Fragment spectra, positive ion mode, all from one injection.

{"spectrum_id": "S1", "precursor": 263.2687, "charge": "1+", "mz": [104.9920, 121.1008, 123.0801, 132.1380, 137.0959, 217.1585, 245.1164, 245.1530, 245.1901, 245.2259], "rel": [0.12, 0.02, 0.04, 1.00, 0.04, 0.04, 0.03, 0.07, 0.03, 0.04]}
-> Ion formula probably C14H35N2O2+. Observed at 11.9 min.
Peak formulas, by exact mass: m/z 132.1380 C7H18NO+ (loss of C7H17NO)

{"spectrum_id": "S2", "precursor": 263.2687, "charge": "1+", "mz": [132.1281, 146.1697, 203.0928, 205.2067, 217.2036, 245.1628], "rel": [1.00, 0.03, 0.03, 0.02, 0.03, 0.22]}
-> Ion formula probably C14H35N2O2+. This scan alone may not settle the call. Much of the strong signal is not assigned to this ion. Observed at 11.9 min.

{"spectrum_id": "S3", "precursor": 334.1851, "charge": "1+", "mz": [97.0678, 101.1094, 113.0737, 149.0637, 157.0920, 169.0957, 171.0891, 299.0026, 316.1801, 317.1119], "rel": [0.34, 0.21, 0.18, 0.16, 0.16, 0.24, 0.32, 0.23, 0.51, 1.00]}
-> Ion formula probably C15H28NO7+. This scan alone may not settle the call. Much of the strong signal is not assigned to this ion. Observed at 12.0 min.

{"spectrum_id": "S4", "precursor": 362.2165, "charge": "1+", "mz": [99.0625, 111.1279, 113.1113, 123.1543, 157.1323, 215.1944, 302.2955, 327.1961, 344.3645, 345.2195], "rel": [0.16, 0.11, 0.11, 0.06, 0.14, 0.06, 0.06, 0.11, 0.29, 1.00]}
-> Ion formula probably C17H32NO7+. This scan alone may not settle the call. Observed at 12.0 min.

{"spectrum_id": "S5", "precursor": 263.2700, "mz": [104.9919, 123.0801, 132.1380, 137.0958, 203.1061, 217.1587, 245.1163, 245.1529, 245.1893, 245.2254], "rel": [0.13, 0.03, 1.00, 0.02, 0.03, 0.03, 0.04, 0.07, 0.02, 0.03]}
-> Ion formula probably C14H35N2O2+. Observed at 12.1 min.
Peak formulas, by exact mass: m/z 132.1380 C7H18NO+ (loss of C7H17NO)

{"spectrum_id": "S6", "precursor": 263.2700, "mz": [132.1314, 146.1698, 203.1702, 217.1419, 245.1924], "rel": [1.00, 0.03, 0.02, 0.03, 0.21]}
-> Ion formula probably C14H35N2O2+. This scan alone may not settle the call. Much of the strong signal is not assigned to this ion. Observed at 12.1 min.

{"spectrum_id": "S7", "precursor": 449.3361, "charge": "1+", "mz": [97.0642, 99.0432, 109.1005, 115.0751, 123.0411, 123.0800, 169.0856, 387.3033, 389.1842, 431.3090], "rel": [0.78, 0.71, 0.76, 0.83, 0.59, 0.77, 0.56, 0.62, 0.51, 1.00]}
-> Ion formula probably C26H45N2O4+. This scan alone may not settle the call. Observed at 12.1 min.
Peak formulas, by exact mass: m/z 169.0856 C9H13O3+ | m/z 123.0800 C8H11O+ | m/z 115.0751 C6H11O2+ | m/z 109.1005 C8H13+ | m/z 99.0432 C5H7O2+ | m/z 97.0642 C6H9O+

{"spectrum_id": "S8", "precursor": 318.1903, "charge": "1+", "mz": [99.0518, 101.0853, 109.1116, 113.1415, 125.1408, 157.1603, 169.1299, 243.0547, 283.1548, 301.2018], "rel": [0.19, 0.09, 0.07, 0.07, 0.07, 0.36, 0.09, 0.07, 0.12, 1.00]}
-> The ion is C15H28NO6+. This scan alone may not settle the call. Much of the strong signal is not assigned to this ion. Observed at 12.2 min.

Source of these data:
MS platform: LTQ Velos ETD
Study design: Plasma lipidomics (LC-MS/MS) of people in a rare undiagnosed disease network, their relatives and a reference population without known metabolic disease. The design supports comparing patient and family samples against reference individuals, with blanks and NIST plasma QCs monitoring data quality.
Run type: blank
Method: LC-MS/MS lipidomics positive mode
Study: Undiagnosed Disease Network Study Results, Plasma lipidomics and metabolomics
